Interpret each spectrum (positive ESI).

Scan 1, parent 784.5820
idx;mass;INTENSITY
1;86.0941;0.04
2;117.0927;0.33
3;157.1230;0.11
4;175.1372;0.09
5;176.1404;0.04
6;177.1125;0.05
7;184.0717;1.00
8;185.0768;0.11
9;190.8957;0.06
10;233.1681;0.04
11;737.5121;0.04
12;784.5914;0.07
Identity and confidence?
Ion formula probably C44H83NO8P+. RT 9.9 min.

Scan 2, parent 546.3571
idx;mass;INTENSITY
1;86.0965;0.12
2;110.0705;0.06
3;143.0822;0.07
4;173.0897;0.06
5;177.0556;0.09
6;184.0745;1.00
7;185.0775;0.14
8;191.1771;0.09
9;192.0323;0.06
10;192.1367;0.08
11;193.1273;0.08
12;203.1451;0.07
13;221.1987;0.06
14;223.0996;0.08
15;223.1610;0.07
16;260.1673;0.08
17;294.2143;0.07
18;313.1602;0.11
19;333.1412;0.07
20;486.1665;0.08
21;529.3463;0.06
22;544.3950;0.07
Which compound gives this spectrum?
Ion formula probably C28H53NO7P+. RT 6.6 min.

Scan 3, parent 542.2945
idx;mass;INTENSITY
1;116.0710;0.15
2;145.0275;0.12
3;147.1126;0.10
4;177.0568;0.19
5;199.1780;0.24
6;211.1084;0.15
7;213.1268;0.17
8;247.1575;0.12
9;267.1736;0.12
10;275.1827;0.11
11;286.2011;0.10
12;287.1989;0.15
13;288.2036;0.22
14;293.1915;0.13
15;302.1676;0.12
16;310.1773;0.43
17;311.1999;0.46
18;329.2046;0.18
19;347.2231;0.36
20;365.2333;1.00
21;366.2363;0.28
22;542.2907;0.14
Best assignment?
Small ions: 147.1126 C6H15N2O2+, 116.0710 C5H10NO2+. No confident formula. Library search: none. RT 3.3 min.

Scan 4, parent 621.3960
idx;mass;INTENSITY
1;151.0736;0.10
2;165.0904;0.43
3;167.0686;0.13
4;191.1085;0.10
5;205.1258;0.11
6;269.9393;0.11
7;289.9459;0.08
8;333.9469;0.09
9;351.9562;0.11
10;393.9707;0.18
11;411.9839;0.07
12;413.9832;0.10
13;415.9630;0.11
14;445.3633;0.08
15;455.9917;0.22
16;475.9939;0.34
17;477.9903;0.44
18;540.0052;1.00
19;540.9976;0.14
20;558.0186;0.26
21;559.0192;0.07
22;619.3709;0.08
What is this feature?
Ion formula probably C35H57O9+. This scan alone may not settle the call. Much of the strong signal is not assigned to this ion. RT 6.2 min.

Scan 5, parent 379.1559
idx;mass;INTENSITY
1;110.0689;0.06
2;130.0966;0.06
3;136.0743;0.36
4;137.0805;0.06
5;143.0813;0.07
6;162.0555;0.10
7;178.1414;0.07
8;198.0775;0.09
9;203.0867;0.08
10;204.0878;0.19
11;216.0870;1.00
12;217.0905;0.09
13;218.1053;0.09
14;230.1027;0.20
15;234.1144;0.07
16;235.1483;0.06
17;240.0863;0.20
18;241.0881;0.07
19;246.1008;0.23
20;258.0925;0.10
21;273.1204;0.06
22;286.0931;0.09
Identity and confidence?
Small ions: 143.0813 C6H11N2O2+, 130.0966 C5H12N3O+. No confident formula. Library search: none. RT 2.9 min.

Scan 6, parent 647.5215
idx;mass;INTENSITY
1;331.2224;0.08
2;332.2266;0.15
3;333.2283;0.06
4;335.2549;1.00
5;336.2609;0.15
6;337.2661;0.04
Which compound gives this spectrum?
Ranked ion formulas (unconfirmed): C35H71N2O8+ (score 0.12, explains 86%). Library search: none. RT 7.9 min.

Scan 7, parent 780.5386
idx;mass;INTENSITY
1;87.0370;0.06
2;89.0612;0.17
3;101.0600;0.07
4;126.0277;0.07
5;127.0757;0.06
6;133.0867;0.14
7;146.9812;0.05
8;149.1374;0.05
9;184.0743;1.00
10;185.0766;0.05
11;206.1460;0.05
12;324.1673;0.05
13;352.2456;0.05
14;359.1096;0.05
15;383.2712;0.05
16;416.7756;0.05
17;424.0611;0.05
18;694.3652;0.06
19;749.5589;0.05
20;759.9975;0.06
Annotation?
Small ions: 133.0867 C6H13O3+, 127.0757 C7H11O2+, 101.0600 C5H9O2+. No confident formula. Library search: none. RT 8.4 min.

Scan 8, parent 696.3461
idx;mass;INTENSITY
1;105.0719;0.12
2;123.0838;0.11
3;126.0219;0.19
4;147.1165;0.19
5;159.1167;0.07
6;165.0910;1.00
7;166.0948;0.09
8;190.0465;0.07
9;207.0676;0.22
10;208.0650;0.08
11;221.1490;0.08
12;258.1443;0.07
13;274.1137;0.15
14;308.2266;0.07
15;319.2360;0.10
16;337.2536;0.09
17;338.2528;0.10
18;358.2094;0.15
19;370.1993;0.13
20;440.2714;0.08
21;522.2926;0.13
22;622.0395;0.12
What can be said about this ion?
Small ions: 159.1167 C12H15+, 147.1165 C11H15+. No confident formula. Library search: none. RT 5.2 min.

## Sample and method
Sample origin: Mus musculus
Mass spectrometer: maXis
Preparation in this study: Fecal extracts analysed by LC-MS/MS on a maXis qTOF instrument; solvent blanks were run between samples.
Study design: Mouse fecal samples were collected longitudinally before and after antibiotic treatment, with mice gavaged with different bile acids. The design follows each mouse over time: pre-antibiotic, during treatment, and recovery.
Method: maXis qTOF, LC-MS/MS
Material: feces
Time: 48 hours
Treatment: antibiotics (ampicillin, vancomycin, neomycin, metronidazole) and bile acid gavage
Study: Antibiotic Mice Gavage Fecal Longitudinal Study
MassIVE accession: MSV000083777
